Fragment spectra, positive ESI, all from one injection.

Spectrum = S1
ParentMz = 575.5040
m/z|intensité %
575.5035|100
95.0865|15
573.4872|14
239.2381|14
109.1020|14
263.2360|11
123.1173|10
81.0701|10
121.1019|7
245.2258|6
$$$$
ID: Tentative composition C37H67O4+. Confidence 0.56. Retention 613 s.
Annotated peaks: m/z 81.0701 C6H9+; m/z 95.0865 C7H11+; m/z 109.1020 C8H13+; m/z 121.1019 C9H13+; m/z 123.1173 C9H15+; m/z 245.2258 C18H29+; m/z 263.2360 C18H31O+; m/z 575.5035 C37H67O4+ precursor

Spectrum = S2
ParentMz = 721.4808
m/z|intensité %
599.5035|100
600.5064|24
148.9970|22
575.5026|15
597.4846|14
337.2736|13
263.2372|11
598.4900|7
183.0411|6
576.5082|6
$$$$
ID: Ion C39H71NaO8P+, likely [M+Na]+ of C39H71O8P; structure open. Confidence 0.86. Retention 615 s.
Ranked candidates for C39H71O8P [M+Na]+: CCC=CCC=CCC=CCCCCCCCC(=O)OC(COC(=O)CCCCCCCCCCCCCCC)COP(=O)(O)OCC (0.30); CCCCCC=CCCCCCCCC(=O)OCC(COP(=O)(O)OCC)OC(=O)CCCCCCCC=CCC=CCCCCCC (0.05); CCC=CCC=CCC=CCCCCCCCCCC(=O)OC(COC(=O)CCCCCCCCCCCCC)COP(=O)(O)OCC (0.04); none of these (0.61)
Annotated peaks: m/z 148.9970 C2H7NaO4P+; m/z 263.2372 C18H31O+; m/z 337.2736 C21H37O3+; m/z 597.4846 C37H66NaO4+ (C2H5O4P lost); m/z 599.5035 C37H68NaO4+ (C2H3O4P lost)

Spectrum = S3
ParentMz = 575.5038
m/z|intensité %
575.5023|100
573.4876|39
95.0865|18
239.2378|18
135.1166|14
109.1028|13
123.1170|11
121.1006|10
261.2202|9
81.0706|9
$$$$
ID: Tentative composition C37H67O4+. Confidence 0.78. Retention 617 s.
Annotated peaks: m/z 81.0706 C6H9+; m/z 95.0865 C7H11+; m/z 121.1006 C9H13+; m/z 123.1170 C9H15+; m/z 135.1166 C10H15+; m/z 239.2378 C16H31O+; m/z 575.5023 C37H67O4+ precursor

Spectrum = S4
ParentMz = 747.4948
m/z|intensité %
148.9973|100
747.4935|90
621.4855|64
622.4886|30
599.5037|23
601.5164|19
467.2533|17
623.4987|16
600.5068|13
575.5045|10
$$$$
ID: Tentatively CCCCCC=CCC=CCCCCCCCC(=O)OCC(COP(=O)(O)OCC)OC(=O)CCCCCCCC=CCC=CCCCCC or a related isomer (C41H73O8P, [M+Na]+). Likely class: Glycerophospholipids. Confidence 0.51. Retention 619 s.
Ranked candidates for C41H73O8P [M+Na]+: CCCCCC=CCC=CCCCCCCCC(=O)OCC(COP(=O)(O)OCC)OC(=O)CCCCCCCC=CCC=CCCCCC (0.51); CCCC=CCC=CCCCCCCCC(=O)OCC(COP(=O)(O)OCC)OC(=O)CCCCCCCCCC=CCC=CCCCCC (0.07); CCCCC=CCC=CCCCCCCCC(=O)OCC(COP(=O)(O)OCC)OC(=O)CCCCCCCC=CCC=CCCCCCC (0.03); none of these (0.39)
Annotated peaks: m/z 148.9973 C2H7NaO4P+; m/z 467.2533 C23H41NaO6P+; m/z 575.5045 C37H67O4+ (C4H6NaO4P lost); m/z 601.5164 C37H70NaO4+ (C4H3O4P lost); m/z 623.4987 C39H68NaO4+ (C2H5O4P lost); m/z 747.4935 C41H73NaO8P+ precursor

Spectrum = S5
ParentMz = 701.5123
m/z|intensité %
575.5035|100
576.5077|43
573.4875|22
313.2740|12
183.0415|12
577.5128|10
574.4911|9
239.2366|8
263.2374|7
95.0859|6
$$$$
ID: Tentatively 1-palmitoyl-2-linoleoyl-glycero-3-phosphoethanol, CCCCCC=CCC=CCCCCCCCC(=O)OC(COC(=O)CCCCCCCCCCCCCCC)COP(=O)(O)OCC or a related isomer (C39H73O8P, [M+H]+). Likely class: Glycerophospholipids. Confidence 0.56. Retention 620 s.
Ranked candidates for C39H73O8P [M+H]+: 1-palmitoyl-2-linoleoyl-glycero-3-phosphoethanol, CCCCCC=CCC=CCCCCCCCC(=O)OC(COC(=O)CCCCCCCCCCCCCCC)COP(=O)(O)OCC (0.56); CCCCCC=CCC=CCCCCCCCC(=O)OCC(COP(=O)(O)OCC)OC(=O)CCCCCCCCCCCCCCC (0.13); CCCCCC=CCC=CCCCCCCCC(=O)OC(COC(=O)C(C)CCCCCCCCCCCCC)COP(=O)(O)OCC (0.03); none of these (0.28)
Annotated peaks: m/z 95.0859 C7H11+; m/z 183.0415 C5H12O5P+; m/z 239.2366 C16H31O+; m/z 263.2374 C18H31O+; m/z 313.2740 C19H37O3+; m/z 573.4875 C37H65O4+ (C2H9O4P lost); m/z 575.5035 C37H67O4+ (C2H7O4P lost)

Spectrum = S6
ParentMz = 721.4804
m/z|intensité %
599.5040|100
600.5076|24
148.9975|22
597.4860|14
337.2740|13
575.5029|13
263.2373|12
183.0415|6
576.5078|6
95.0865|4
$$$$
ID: Tentative composition C39H71NaO8P+. Retention 624 s.

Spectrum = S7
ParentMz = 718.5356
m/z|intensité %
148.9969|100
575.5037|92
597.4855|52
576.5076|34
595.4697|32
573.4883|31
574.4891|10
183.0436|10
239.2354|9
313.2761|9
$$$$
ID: Composition C39H77NO8P+; not identified further. Confidence 0.93. Retention 626 s.
Annotated peaks: m/z 183.0436 C12H7O2+; m/z 573.4883 C37H65O4+ (C2H12NO4P lost); m/z 575.5037 C37H67O4+ (C2H10NO4P lost); m/z 595.4697 C32H68O7P+ (C7H9NO lost); m/z 597.4855 C32H70O7P+ (C7H7NO lost)

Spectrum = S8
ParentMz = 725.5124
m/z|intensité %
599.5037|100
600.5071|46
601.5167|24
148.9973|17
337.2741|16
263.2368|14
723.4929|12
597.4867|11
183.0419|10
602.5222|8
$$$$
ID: Ion C41H74O8P+, likely [M+H]+ of C41H73O8P; structure open. Confidence 0.98. Retention 627 s.
Ranked candidates for C41H73O8P [M+H]+: CCCCCC=CCC=CCCCCCCCC(=O)OCC(COP(=O)(O)OCC)OC(=O)CCCCCCCC=CCC=CCCCCC (0.30); CCC=CCC=CCC=CCCCCCCCCCC(=O)OC(COC(=O)CCCCCCCC=CCCCCCC)COP(=O)(O)OCC (0.09); none of these (0.61)
Annotated peaks: m/z 183.0419 C5H12O5P+; m/z 263.2368 C18H31O+; m/z 337.2741 C21H37O3+; m/z 599.5037 C39H67O4+ (C2H7O4P lost)

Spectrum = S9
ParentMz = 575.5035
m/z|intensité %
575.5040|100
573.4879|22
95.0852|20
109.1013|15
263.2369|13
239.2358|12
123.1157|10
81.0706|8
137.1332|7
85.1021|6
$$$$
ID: Tentative composition C37H67O4+. This scan alone may not settle the call. Retention 629 s.

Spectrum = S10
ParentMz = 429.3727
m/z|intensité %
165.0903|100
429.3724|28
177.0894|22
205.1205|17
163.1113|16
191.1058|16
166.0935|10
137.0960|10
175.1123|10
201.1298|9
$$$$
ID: Composition C29H49O2+; not identified further. Likely class: Prenol lipids. This scan alone may not settle the call. Confidence 0.94. Retention 635 s.
Ranked candidates for C29H48O2 [M+H]+: C=C(C)CCCC(C)CCCC(C)CCCC1(C)CCc2c(C)c(O)c(C)c(C)c2O1 (0.30); C=C(C)C(CCC(C)CCCC(C)C)CCC1(C)CCc2c(C)c(O)c(C)c(C)c2O1 (0.03); none of these (0.67)
Annotated peaks: m/z 137.0960 C9H13O+; m/z 163.1113 C11H15O+; m/z 165.0903 C10H13O2+; m/z 175.1123 C12H15O+; m/z 191.1058 C12H15O2+; m/z 429.3724 C29H49O2+ precursor

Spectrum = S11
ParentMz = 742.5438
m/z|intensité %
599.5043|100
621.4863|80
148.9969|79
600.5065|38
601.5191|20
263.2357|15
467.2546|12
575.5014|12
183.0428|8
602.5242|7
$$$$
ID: Unassigned. Retention 636 s.

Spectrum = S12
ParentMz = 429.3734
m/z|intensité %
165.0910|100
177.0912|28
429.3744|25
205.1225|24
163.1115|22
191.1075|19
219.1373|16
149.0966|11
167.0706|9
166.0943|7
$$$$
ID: Ion C29H49O2+, likely [M+H]+ of C29H48O2; structure open. Confidence 0.72. Retention 639 s.
Ranked candidates for C29H48O2 [M+H]+: C=C(C)CCCC(C)CCCC(C)CCCC1(C)CCc2c(C)c(O)c(C)c(C)c2O1 (0.30); C=C(C)C(CCC(C)CCCC(C)C)CCC1(C)CCc2c(C)c(O)c(C)c(C)c2O1 (0.03); none of these (0.67)
Annotated peaks: m/z 149.0966 C10H13O+; m/z 163.1115 C11H15O+; m/z 165.0910 C10H13O2+; m/z 177.0912 C11H13O2+; m/z 191.1075 C12H15O2+; m/z 205.1225 C13H17O2+; m/z 219.1373 C14H19O2+; m/z 429.3744 C29H49O2+ precursor

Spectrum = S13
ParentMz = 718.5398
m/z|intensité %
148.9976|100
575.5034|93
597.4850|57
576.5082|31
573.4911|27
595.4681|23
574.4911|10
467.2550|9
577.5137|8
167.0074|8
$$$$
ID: Composition C39H77NO8P+; not identified further. Confidence 0.93. Retention 641 s.
Annotated peaks: m/z 575.5034 C37H67O4+ (C2H10NO4P lost); m/z 595.4681 C32H68O7P+ (C7H9NO lost); m/z 597.4850 C32H70O7P+ (C7H7NO lost)

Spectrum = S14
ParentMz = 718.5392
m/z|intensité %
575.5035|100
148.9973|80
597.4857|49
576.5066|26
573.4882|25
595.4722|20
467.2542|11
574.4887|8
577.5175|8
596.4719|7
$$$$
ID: Tentatively 1-palmitoyl-2-linoleoyl-glycero-3-phosphoethanol, CCCCCC=CCC=CCCCCCCCC(=O)OC(COC(=O)CCCCCCCCCCCCCCC)COP(=O)(O)OCC or a related isomer (C39H73O8P, [M+NH4]+). Confidence 0.69. Retention 642 s.
Ranked candidates for C39H73O8P [M+NH4]+: 1-palmitoyl-2-linoleoyl-glycero-3-phosphoethanol, CCCCCC=CCC=CCCCCCCCC(=O)OC(COC(=O)CCCCCCCCCCCCCCC)COP(=O)(O)OCC (0.69); CCCCCC=CCC=CCCCCCCCC(=O)OCC(COP(=O)(O)OCC)OC(=O)CCCCCCCCCCCCCCC (0.08); none of these (0.23)
Annotated peaks: m/z 573.4882 C37H65O4+ (C2H12NO4P lost); m/z 575.5035 C37H67O4+ (C2H10NO4P lost); m/z 577.5175 C37H69O4+ (C2H8NO4P lost); m/z 597.4857 C32H70O7P+ (C7H7NO lost)

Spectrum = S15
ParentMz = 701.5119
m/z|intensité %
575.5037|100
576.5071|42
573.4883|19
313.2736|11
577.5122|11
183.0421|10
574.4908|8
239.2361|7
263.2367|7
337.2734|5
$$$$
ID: Tentatively 1-palmitoyl-2-linoleoyl-glycero-3-phosphoethanol, CCCCCC=CCC=CCCCCCCCC(=O)OC(COC(=O)CCCCCCCCCCCCCCC)COP(=O)(O)OCC or a related isomer (C39H73O8P, [M+H]+). Confidence 0.56. Retention 653 s.
Ranked candidates for C39H73O8P [M+H]+: 1-palmitoyl-2-linoleoyl-glycero-3-phosphoethanol, CCCCCC=CCC=CCCCCCCCC(=O)OC(COC(=O)CCCCCCCCCCCCCCC)COP(=O)(O)OCC (0.56); CCCCCC=CCC=CCCCCCCCC(=O)OCC(COP(=O)(O)OCC)OC(=O)CCCCCCCCCCCCCCC (0.13); CCCCCC=CCC=CCCCCCCCC(=O)OC(COC(=O)C(C)CCCCCCCCCCCCC)COP(=O)(O)OCC (0.03); none of these (0.28)
Annotated peaks: m/z 183.0421 C5H12O5P+; m/z 239.2361 C16H31O+; m/z 263.2367 C18H31O+; m/z 313.2736 C19H37O3+; m/z 337.2734 C21H37O3+; m/z 573.4883 C37H65O4+ (C2H9O4P lost); m/z 575.5037 C37H67O4+ (C2H7O4P lost)

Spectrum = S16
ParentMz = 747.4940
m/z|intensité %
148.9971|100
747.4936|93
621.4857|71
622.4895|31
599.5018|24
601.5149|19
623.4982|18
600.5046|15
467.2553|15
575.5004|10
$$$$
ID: Tentatively CCCCCC=CCC=CCCCCCCCC(=O)OCC(COP(=O)(O)OCC)OC(=O)CCCCCCCC=CCC=CCCCCC or a related isomer (C41H73O8P, [M+Na]+). Likely class: Glycerophospholipids. Confidence 0.51. Retention 654 s.
Ranked candidates for C41H73O8P [M+Na]+: CCCCCC=CCC=CCCCCCCCC(=O)OCC(COP(=O)(O)OCC)OC(=O)CCCCCCCC=CCC=CCCCCC (0.51); CCCC=CCC=CCCCCCCCC(=O)OCC(COP(=O)(O)OCC)OC(=O)CCCCCCCCCC=CCC=CCCCCC (0.07); CCCCC=CCC=CCCCCCCCC(=O)OCC(COP(=O)(O)OCC)OC(=O)CCCCCCCC=CCC=CCCCCCC (0.03); none of these (0.39)
Annotated peaks: m/z 148.9971 C2H7NaO4P+; m/z 575.5004 C35H68NaO4+ (C6H5O4P lost); m/z 601.5149 C37H70NaO4+ (C4H3O4P lost); m/z 747.4936 C41H73NaO8P+ precursor

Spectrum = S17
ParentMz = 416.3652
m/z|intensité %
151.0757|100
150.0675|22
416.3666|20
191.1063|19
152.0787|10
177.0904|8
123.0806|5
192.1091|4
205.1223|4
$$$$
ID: Candidate ion formulas, none certain: C24H51NO2P+ 0.18. Fragments with one fitting formula: 151.0757 C9H11O2+. Retention 655 s.

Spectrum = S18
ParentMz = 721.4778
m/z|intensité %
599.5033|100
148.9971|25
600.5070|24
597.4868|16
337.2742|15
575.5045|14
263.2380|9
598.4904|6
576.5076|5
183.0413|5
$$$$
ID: Ion C39H71NaO8P+, likely [M+Na]+ of C39H71O8P; structure open. Confidence 0.86. Retention 657 s.
Ranked candidates for C39H71O8P [M+Na]+: CCC=CCC=CCC=CCCCCCCCC(=O)OC(COC(=O)CCCCCCCCCCCCCCC)COP(=O)(O)OCC (0.30); CCCCCC=CCCCCCCCC(=O)OCC(COP(=O)(O)OCC)OC(=O)CCCCCCCC=CCC=CCCCCCC (0.05); CCC=CCC=CCC=CCCCCCCCCCC(=O)OC(COC(=O)CCCCCCCCCCCCC)COP(=O)(O)OCC (0.04); none of these (0.61)
Annotated peaks: m/z 148.9971 C2H7NaO4P+; m/z 263.2380 C18H31O+; m/z 337.2742 C21H37O3+; m/z 575.5045 C37H67O4+ (C2H4NaO4P lost); m/z 597.4868 C37H66NaO4+ (C2H5O4P lost); m/z 599.5033 C37H68NaO4+ (C2H3O4P lost)

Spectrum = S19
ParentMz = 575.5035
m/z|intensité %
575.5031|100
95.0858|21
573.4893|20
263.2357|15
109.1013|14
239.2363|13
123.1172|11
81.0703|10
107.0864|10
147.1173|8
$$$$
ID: Tentative composition C37H67O4+. Confidence 0.56. Retention 660 s.
Annotated peaks: m/z 81.0703 C6H9+; m/z 95.0858 C7H11+; m/z 107.0864 C8H11+; m/z 109.1013 C8H13+; m/z 123.1172 C9H15+; m/z 147.1173 C11H15+; m/z 239.2363 C16H31O+; m/z 575.5031 C37H67O4+ precursor

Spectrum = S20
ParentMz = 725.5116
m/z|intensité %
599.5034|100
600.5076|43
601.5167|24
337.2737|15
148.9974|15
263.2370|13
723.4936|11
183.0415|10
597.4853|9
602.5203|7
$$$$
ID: Ion C41H74O8P+, likely [M+H]+ of C41H73O8P; structure open. Confidence 0.98. Retention 661 s.
Ranked candidates for C41H73O8P [M+H]+: CCCCCC=CCC=CCCCCCCCC(=O)OCC(COP(=O)(O)OCC)OC(=O)CCCCCCCC=CCC=CCCCCC (0.30); CCC=CCC=CCC=CCCCCCCCCCC(=O)OC(COC(=O)CCCCCCCC=CCCCCCC)COP(=O)(O)OCC (0.09); none of these (0.61)
Annotated peaks: m/z 183.0415 C5H12O5P+; m/z 263.2370 C18H31O+; m/z 337.2737 C21H37O3+; m/z 599.5034 C39H67O4+ (C2H7O4P lost)

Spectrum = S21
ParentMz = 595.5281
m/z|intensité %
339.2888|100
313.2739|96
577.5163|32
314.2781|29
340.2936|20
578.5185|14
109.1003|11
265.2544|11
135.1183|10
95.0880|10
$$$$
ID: Precursor loses H2O to 577.5163. Retention 665 s.

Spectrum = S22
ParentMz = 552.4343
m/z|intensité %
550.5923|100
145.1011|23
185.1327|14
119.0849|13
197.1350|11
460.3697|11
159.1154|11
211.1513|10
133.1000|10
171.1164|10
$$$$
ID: Fragments with one fitting formula: 171.1164 C13H15+, 145.1011 C11H13+, 119.0849 C9H11+. Retention 671 s.

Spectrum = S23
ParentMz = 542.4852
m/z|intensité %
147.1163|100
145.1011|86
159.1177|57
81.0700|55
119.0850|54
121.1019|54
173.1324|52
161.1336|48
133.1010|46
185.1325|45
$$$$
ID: Fragments with one fitting formula: 173.1324 C13H17+, 147.1163 C11H15+, 145.1011 C11H13+, 133.1010 C10H13+, 121.1019 C9H13+, 119.0850 C9H11+, 81.0700 C6H9+. Retention 673 s.

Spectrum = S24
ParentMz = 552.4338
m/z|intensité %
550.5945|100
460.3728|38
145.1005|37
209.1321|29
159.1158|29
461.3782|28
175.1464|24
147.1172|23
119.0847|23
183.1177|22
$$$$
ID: Fragments with one fitting formula: 147.1172 C11H15+. Retention 675 s.

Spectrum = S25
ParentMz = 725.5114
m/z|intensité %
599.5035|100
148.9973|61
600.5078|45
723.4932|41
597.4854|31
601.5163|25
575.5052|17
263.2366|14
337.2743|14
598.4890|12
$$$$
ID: Ion C41H74O8P+, likely [M+H]+ of C41H73O8P; structure open. Retention 681 s.

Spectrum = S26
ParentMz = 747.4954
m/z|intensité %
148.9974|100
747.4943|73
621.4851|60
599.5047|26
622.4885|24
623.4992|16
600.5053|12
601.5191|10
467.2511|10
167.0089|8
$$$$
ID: Tentatively CCCCCC=CCC=CCCCCCCCC(=O)OCC(COP(=O)(O)OCC)OC(=O)CCCCCCCC=CCC=CCCCCC or a related isomer (C41H73O8P, [M+Na]+). Confidence 0.52. Retention 684 s.
Ranked candidates for C41H73O8P [M+Na]+: CCCCCC=CCC=CCCCCCCCC(=O)OCC(COP(=O)(O)OCC)OC(=O)CCCCCCCC=CCC=CCCCCC (0.52); CCCC=CCC=CCCCCCCCC(=O)OCC(COP(=O)(O)OCC)OC(=O)CCCCCCCCCC=CCC=CCCCCC (0.07); CCCCC=CCC=CCCCCCCCC(=O)OCC(COP(=O)(O)OCC)OC(=O)CCCCCCCC=CCC=CCCCCCC (0.03); none of these (0.38)
Annotated peaks: m/z 148.9974 C2H7NaO4P+; m/z 167.0089 C2H9NaO5P+; m/z 599.5047 C39H67O4+ (C2H6NaO4P lost); m/z 623.4992 C39H68NaO4+ (C2H5O4P lost); m/z 747.4943 C41H73NaO8P+ precursor

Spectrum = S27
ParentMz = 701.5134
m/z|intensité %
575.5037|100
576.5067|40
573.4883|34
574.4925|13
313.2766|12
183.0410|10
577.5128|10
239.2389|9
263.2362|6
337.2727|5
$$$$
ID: Tentatively 1-palmitoyl-2-linoleoyl-glycero-3-phosphoethanol, CCCCCC=CCC=CCCCCCCCC(=O)OC(COC(=O)CCCCCCCCCCCCCCC)COP(=O)(O)OCC or a related isomer (C39H73O8P, [M+H]+). Confidence 0.56. Retention 684 s.
Ranked candidates for C39H73O8P [M+H]+: 1-palmitoyl-2-linoleoyl-glycero-3-phosphoethanol, CCCCCC=CCC=CCCCCCCCC(=O)OC(COC(=O)CCCCCCCCCCCCCCC)COP(=O)(O)OCC (0.56); CCCCCC=CCC=CCCCCCCCC(=O)OCC(COP(=O)(O)OCC)OC(=O)CCCCCCCCCCCCCCC (0.13); CCCCCC=CCC=CCCCCCCCC(=O)OC(COC(=O)C(C)CCCCCCCCCCCCC)COP(=O)(O)OCC (0.03); none of these (0.28)
Annotated peaks: m/z 183.0410 C5H12O5P+; m/z 263.2362 C18H31O+; m/z 337.2727 C21H37O3+; m/z 573.4883 C37H65O4+ (C2H9O4P lost); m/z 575.5037 C37H67O4+ (C2H7O4P lost)

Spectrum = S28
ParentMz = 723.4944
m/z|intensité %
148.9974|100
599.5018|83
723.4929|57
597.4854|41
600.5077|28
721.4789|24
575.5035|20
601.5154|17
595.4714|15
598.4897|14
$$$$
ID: Tentatively CCCCCC=CCC=CCCCCCCCC(=O)OCC(COP(=O)(O)OCC)OC(=O)CCCCCCCCCCCCCCC or a related isomer (C39H73O8P, [M+Na]+). This ion alone may not settle the call. Confidence 0.52. Retention 687 s.
Annotated peaks: m/z 148.9974 C2H7NaO4P+; m/z 599.5018 C37H68NaO4+ (C2H5O4P lost); m/z 601.5154 C37H70NaO4+ (C2H3O4P lost); m/z 723.4929 C39H73NaO8P+ precursor

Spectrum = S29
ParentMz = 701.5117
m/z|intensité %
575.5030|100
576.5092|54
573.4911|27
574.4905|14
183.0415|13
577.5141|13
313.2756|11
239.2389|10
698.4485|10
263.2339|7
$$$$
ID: Tentatively 1-palmitoyl-2-linoleoyl-glycero-3-phosphoethanol, CCCCCC=CCC=CCCCCCCCC(=O)OC(COC(=O)CCCCCCCCCCCCCCC)COP(=O)(O)OCC or a related isomer (C39H73O8P, [M+H]+). Likely class: Glycerophospholipids. This scan alone may not settle the call. Confidence 0.55. Retention 714 s.
Ranked candidates for C39H73O8P [M+H]+: 1-palmitoyl-2-linoleoyl-glycero-3-phosphoethanol, CCCCCC=CCC=CCCCCCCCC(=O)OC(COC(=O)CCCCCCCCCCCCCCC)COP(=O)(O)OCC (0.55); CCCCCC=CCC=CCCCCCCCC(=O)OCC(COP(=O)(O)OCC)OC(=O)CCCCCCCCCCCCCCC (0.09); CCCCCC=CCC=CCCCCCCCC(=O)OC(COC(=O)C(C)CCCCCCCCCCCCC)COP(=O)(O)OCC (0.03); none of these (0.33)
Annotated peaks: m/z 183.0415 C5H12O5P+; m/z 575.5030 C37H67O4+ (C2H7O4P lost); m/z 576.5092 C37H68O4+•

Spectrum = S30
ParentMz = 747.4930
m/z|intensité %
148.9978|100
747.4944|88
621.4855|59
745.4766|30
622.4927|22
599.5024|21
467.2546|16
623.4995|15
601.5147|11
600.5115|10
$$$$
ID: Tentatively CCCCCC=CCC=CCCCCCCCC(=O)OCC(COP(=O)(O)OCC)OC(=O)CCCCCCCC=CCC=CCCCCC or a related isomer (C41H73O8P, [M+Na]+). Confidence 0.51. Retention 716 s.
Ranked candidates for C41H73O8P [M+Na]+: CCCCCC=CCC=CCCCCCCCC(=O)OCC(COP(=O)(O)OCC)OC(=O)CCCCCCCC=CCC=CCCCCC (0.51); CCCC=CCC=CCCCCCCCC(=O)OCC(COP(=O)(O)OCC)OC(=O)CCCCCCCCCC=CCC=CCCCCC (0.07); CCCCC=CCC=CCCCCCCCC(=O)OCC(COP(=O)(O)OCC)OC(=O)CCCCCCCC=CCC=CCCCCCC (0.03); none of these (0.39)
Annotated peaks: m/z 148.9978 C2H7NaO4P+; m/z 601.5147 C37H70NaO4+ (C4H3O4P lost); m/z 623.4995 C39H68NaO4+ (C2H5O4P lost); m/z 747.4944 C41H73NaO8P+ precursor

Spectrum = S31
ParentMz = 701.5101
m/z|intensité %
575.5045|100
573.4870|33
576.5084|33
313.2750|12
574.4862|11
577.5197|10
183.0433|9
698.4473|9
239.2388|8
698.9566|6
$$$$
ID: Tentatively 1-palmitoyl-2-linoleoyl-glycero-3-phosphoethanol, CCCCCC=CCC=CCCCCCCCC(=O)OC(COC(=O)CCCCCCCCCCCCCCC)COP(=O)(O)OCC or a related isomer (C39H73O8P, [M+H]+). Likely class: Glycerophospholipids. This scan alone may not settle the call. Confidence 0.55. Retention 716 s.
Ranked candidates for C39H73O8P [M+H]+: 1-palmitoyl-2-linoleoyl-glycero-3-phosphoethanol, CCCCCC=CCC=CCCCCCCCC(=O)OC(COC(=O)CCCCCCCCCCCCCCC)COP(=O)(O)OCC (0.55); CCCCCC=CCC=CCCCCCCCC(=O)OCC(COP(=O)(O)OCC)OC(=O)CCCCCCCCCCCCCCC (0.09); CCCCCC=CCC=CCCCCCCCC(=O)OC(COC(=O)C(C)CCCCCCCCCCCCC)COP(=O)(O)OCC (0.03); none of these (0.33)
Annotated peaks: m/z 183.0433 C12H7O2+; m/z 313.2750 C19H37O3+; m/z 573.4870 C37H65O4+ (C2H9O4P lost); m/z 575.5045 C37H67O4+ (C2H7O4P lost); m/z 577.5197 C37H69O4+ (C2H5O4P lost)

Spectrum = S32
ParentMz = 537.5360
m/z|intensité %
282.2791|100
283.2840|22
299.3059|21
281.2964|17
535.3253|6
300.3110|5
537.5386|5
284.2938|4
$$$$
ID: Tentatively N-[2-(hexadecanoylamino)ethyl]hexadecanamide, CCCCCCCCCCCCCCCC(=O)NCCNC(=O)CCCCCCCCCCCCCCC or a related isomer (C34H68N2O2, [M+H]+). Confidence 0.68. Retention 717 s.
Ranked candidates for C34H68N2O2 [M+H]+: N-[2-(hexadecanoylamino)ethyl]hexadecanamide, CCCCCCCCCCCCCCCC(=O)NCCNC(=O)CCCCCCCCCCCCCCC (0.68); none of these (0.32)
Annotated peaks: m/z 281.2964 C18H37N2+; m/z 282.2791 C18H36NO+; m/z 299.3059 C18H39N2O+; m/z 537.5386 C34H69N2O2+ precursor

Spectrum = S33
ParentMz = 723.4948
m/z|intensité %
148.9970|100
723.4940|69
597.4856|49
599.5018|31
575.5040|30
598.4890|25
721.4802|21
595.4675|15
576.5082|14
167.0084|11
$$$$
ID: Tentatively 1-palmitoyl-2-linoleoyl-glycero-3-phosphoethanol, CCCCCC=CCC=CCCCCCCCC(=O)OC(COC(=O)CCCCCCCCCCCCCCC)COP(=O)(O)OCC or a related isomer (C39H73O8P, [M+Na]+). Confidence 0.58. Retention 721 s.
Annotated peaks: m/z 148.9970 C2H7NaO4P+; m/z 167.0084 C2H9NaO5P+; m/z 575.5040 C37H67O4+ (C2H6NaO4P lost); m/z 599.5018 C37H68NaO4+ (C2H5O4P lost); m/z 723.4940 C39H73NaO8P+ precursor

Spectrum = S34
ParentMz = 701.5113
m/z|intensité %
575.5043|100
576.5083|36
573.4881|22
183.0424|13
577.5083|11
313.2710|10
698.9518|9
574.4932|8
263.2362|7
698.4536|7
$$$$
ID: Tentatively 1-palmitoyl-2-linoleoyl-glycero-3-phosphoethanol, CCCCCC=CCC=CCCCCCCCC(=O)OC(COC(=O)CCCCCCCCCCCCCCC)COP(=O)(O)OCC or a related isomer (C39H73O8P, [M+H]+). Confidence 0.55. Retention 727 s.
Ranked candidates for C39H73O8P [M+H]+: 1-palmitoyl-2-linoleoyl-glycero-3-phosphoethanol, CCCCCC=CCC=CCCCCCCCC(=O)OC(COC(=O)CCCCCCCCCCCCCCC)COP(=O)(O)OCC (0.55); CCCCCC=CCC=CCCCCCCCC(=O)OCC(COP(=O)(O)OCC)OC(=O)CCCCCCCCCCCCCCC (0.13); CCCCCC=CCC=CCCCCCCCC(=O)OC(COC(=O)C(C)CCCCCCCCCCCCC)COP(=O)(O)OCC (0.03); none of these (0.29)
Annotated peaks: m/z 183.0424 C5H12O5P+; m/z 263.2362 C18H31O+; m/z 573.4881 C37H65O4+ (C2H9O4P lost); m/z 575.5043 C37H67O4+ (C2H7O4P lost)

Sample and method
Source given for the study: food metagenome
Acquired on: maXis
Study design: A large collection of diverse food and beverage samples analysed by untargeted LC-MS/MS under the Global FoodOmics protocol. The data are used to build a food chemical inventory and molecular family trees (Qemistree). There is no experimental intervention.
Method: dilution 1x
Material: red chard
Project: GFOP - subsets - Qemistree
MassIVE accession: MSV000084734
